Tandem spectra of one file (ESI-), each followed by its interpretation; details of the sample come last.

{"spectrum_id": "S1", "precursor_mz": 779.3711, "energy": 27.5, "peaks": [[59.014, 100, "C2H3O2-"], [61.988, 3], [71.014, 8, "C3H3O2-"], [73.029, 4, "C3H5O2-"], [83.014, 1], [85.029, 4], [89.025, 5, "C3H5O3-"], [101.024, 8, "C4H5O3-"], [109.030, 1], [113.024, 4, "C5H5O3-"], [119.035, 2], [135.046, 2], [161.046, 3], [191.035, 2], [291.181, 5], [315.182, 5, "C16H27O6-"], [333.192, 2], [357.190, 4]]}
Tentative composition C36H59O18-. (p = 0.64).

{"spectrum_id": "S2", "precursor_mz": 779.4222, "energy": 27.5, "peaks": [[59.014, 10, "C2H3O2-"], [69.035, 5, "C4H5O-"], [71.014, 6, "C3H3O2-"], [89.024, 5, "C3H5O3-"], [97.029, 4, "C5H5O2-"], [101.024, 7, "C4H5O3-"], [109.066, 10, "C7H9O-"], [163.113, 5, "C11H15O-"], [179.108, 7, "C11H15O2-"], [197.118, 87, "C11H17O3-"], [198.121, 5], [207.103, 29, "C12H15O3-"], [225.113, 12, "C12H17O4-"], [241.108, 5, "C12H17O5-"], [253.093, 6, "C9H17O8-"], [335.223, 7, "C20H31O4-"], [461.202, 5], [779.423, 100, "C41H63O14- (precursor)"]]}
C41H63O14-; most likely C41H64O14 as [M-H]-. No structure assigned. (p = 0.77).

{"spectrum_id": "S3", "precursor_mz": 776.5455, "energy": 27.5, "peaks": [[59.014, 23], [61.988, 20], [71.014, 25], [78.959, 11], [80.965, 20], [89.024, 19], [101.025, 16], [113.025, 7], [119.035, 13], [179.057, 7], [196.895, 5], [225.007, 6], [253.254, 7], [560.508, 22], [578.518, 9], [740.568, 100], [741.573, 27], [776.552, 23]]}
Small ions: 113.025 C5H5O3-, 101.025 C4H5O3-, 89.024 C3H5O3-, 71.014 C3H3O2-, 59.014 C2H3O2-. Formula: undetermined. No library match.

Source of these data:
Study organism: Nephrolepis auriculata
Acquired on: Q Exactive
Title: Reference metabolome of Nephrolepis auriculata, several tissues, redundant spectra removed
